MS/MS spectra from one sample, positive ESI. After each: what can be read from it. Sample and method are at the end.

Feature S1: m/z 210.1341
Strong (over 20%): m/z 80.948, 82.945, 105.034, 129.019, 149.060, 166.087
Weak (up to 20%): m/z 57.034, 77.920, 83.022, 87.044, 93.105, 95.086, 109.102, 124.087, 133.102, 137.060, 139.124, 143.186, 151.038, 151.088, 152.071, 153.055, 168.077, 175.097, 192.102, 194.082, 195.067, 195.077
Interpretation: Best ion formula, uncertain: C8H20NO5+. The call may need more than this one scan. Some main peaks are unassigned, so the spectrum may be mixed. Retention 25 s.

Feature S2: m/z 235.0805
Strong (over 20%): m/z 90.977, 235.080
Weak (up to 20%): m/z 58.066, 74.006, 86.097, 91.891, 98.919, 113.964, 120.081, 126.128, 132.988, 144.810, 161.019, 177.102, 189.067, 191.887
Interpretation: Ion formula C8H12N4NaO3+; adduct and structure open. Another ion of the same compound would help confirm this. Retention 31 s.

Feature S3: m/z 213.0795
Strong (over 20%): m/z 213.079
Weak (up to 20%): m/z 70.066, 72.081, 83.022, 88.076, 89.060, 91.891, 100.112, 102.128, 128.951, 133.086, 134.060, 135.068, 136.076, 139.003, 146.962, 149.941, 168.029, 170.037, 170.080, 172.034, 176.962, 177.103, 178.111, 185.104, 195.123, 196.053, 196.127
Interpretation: Neutral losses: NH3 to 196.053, HCl to 177.103. By mass alone: 136.076 C8H10NO+, 133.086 C6H13O3+, 89.060 C4H9O2+, 72.081 C4H10N+, 70.066 C4H8N+. Retention 34 s.

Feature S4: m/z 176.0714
Strong (over 20%): m/z 81.034 [C5H5O+ (C5H5NO lost)], 128.951
Weak (up to 20%): m/z 55.935, 60.056, 70.065, 82.037, 88.969, 106.992, 114.092, 116.071, 125.003, 135.946, 146.962, 158.003, 158.962, 159.077, 176.071 [C10H10NO2+ precursor]
Interpretation: Best ion formula, uncertain: C10H10NO2+. Retention 37 s.

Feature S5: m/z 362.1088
Strong (over 20%): m/z 169.050 [C8H9O4+ (C6H11NO6 lost)]
Weak (up to 20%): m/z 51.900, 58.967, 67.948, 69.968, 80.948, 85.029 [C4H5O2+], 88.917, 90.977, 111.044 [C6H7O2+], 113.024 [C5H5O3+], 122.894, 125.060 [C7H9O2+], 132.995, 151.039 [C8H7O3+], 158.965, 170.054, 208.162, 222.986
Interpretation: Best ion formula, uncertain: C14H20NO10+. This scan alone may not settle the call. Retention 40 s.
Possible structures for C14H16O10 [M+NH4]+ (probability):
  Vanillic acid glucuronide, COc1cc(C(=O)OC2OC(C(=O)O)C(O)C(O)C2O)ccc1O (8%)
  Vanillic acid 4-O-glucuronide, COc1cc(C(=O)O)ccc1OC1OC(C(=O)O)C(O)C(O)C1O (4%)
  not listed (88%)

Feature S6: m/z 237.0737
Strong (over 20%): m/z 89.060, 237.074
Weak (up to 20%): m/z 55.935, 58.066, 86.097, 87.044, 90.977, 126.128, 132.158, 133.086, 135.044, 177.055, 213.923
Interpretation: By mass alone: 133.086 C6H13O3+, 89.060 C4H9O2+, 87.044 C4H7O2+, 86.097 C5H12N+, 58.066 C3H8N+. Retention 64 s.

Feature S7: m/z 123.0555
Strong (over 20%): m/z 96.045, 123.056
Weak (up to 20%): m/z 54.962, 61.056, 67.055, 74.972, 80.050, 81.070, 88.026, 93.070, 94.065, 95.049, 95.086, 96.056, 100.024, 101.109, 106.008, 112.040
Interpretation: Ion C6H7N2O+, likely [M+H]+ of C6H6N2O; structure open. Retention 69 s.

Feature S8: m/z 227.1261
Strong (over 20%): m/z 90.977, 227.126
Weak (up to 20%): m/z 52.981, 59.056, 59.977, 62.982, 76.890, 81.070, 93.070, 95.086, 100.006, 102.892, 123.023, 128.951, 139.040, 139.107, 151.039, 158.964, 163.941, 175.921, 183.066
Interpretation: Likely inorganic or metal-containing ion. Retention 75 s.

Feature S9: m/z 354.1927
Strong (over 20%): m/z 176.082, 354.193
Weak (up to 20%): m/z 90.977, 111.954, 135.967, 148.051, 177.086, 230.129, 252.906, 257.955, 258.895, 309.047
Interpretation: No annotation. Retention 134 s.

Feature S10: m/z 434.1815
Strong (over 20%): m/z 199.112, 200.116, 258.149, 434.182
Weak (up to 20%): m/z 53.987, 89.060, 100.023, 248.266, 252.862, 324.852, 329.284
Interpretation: Neutral losses: C6H8O6 to 258.149. By mass alone: 89.060 C4H9O2+. Retention 147 s.

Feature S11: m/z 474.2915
Strong (over 20%): m/z 89.060 [C4H9O2+], 133.086 [C6H13O3+]
Weak (up to 20%): m/z 87.044 [C4H7O2+], 103.039 [C4H7O3+], 177.113 [C8H17O4+], 459.280
Interpretation: Ion C20H44NO11+, likely [M+NH4]+ of C20H40O11; structure open. Retention 154 s.
Possible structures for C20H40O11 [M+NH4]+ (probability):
  O=C(O)CCCOCCOCCOCCOCCOCCOCCOCCOCCO (in silico) (7%)
  COC(=O)CCOCCOCCOCCOCCOCCOCCOCCOCCO (6%)
  not listed (87%)

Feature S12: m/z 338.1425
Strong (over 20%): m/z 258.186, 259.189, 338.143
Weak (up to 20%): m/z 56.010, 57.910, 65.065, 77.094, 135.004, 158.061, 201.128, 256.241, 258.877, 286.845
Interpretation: Neutral losses: SO3 to 258.186. Formula candidates: C17H24NO4S+ 0.26. Retention 155 s.

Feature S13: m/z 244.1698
Strong (over 20%): m/z 244.170 [C16H22NO+ precursor]
Weak (up to 20%): m/z 51.910, 62.926, 69.928, 70.066 [C4H8N+ (C12H14O lost)], 86.097 [C5H12N+ (C11H10O lost)], 91.892, 97.065 [C6H9O+ (C10H13N lost)], 101.060, 111.044, 120.081 [C8H10N+ (C8H12O lost)], 123.081 [C8H11O+ (C8H11N lost)], 126.128 [C8H16N+ (C8H6O lost)], 132.177, 133.065 [C9H9O+ (C7H13N lost)], 141.037, 147.117 [C11H15+ (C5H7NO lost)], 167.107, 169.086, 177.061, 199.112 [C14H15O+ (C2H7N lost)], 201.128 [C14H17O+ (C2H5N lost)], 204.172
Interpretation: Tentatively 3-Hydroxymorphinan, Oc1ccc2c(c1)C13CCCCC1C(C2)NCC3 or a related isomer (C16H21NO, [M+H]+). Retention 161 s.
Possible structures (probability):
  3-Hydroxymorphinan, Oc1ccc2c(c1)C13CCCCC1C(C2)NCC3 as [M+H]+ (39%)
  Betaprodine, CCC(=O)OC1(c2ccccc2)CCN(C)CC1C as [M+H-H2O]+ (6%)
  Oc1cccc2c1CC1NCCC23CCCCC13 as [M+H]+ (4%)
  not listed (51%)

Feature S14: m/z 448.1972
Strong (over 20%): m/z 201.128 [C14H17O+], 272.165 [C17H22NO2+ (C6H8O6 lost)], 273.168, 448.197 [C23H30NO8+ precursor]
Weak (up to 20%): m/z 79.934, 90.977, 141.019 [C6H5O4+], 145.065 [C10H9O+], 147.906, 163.045, 308.838, 391.940
Interpretation: Ion C23H30NO8+, likely [M+H]+ of C23H29NO8; structure open. Retention 180 s.

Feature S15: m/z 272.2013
Strong (over 20%): m/z 272.201 [C18H26NO+ precursor]
Weak (up to 20%): m/z 50.031, 72.081 [C4H10N+], 84.960, 86.097 [C5H12N+ (C13H14O lost)], 90.977, 95.086 [C7H11+ (C11H15NO lost)], 101.060, 109.065 [C7H9O+ (C11H17N lost)], 109.101 [C8H13+ (C10H13NO lost)], 123.081 [C8H11O+ (C10H15N lost)], 126.128 [C8H16N+ (C10H10O lost)], 139.155, 147.081 [C10H11O+ (C8H15N lost)], 188.847, 192.139 [C12H18NO+ (C6H8 lost)], 204.958, 213.128 [C15H17O+ (C3H9N lost)], 215.144 [C15H19O+ (C3H7N lost)], 216.147, 217.868
Interpretation: Best ion formula, uncertain: C18H26NO+. Retention 202 s.

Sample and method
Source: Homo sapiens
MS platform: Q Exactive
Material: serum
Study: U19 T1000 Serum Untargeted Metabolomics
Repository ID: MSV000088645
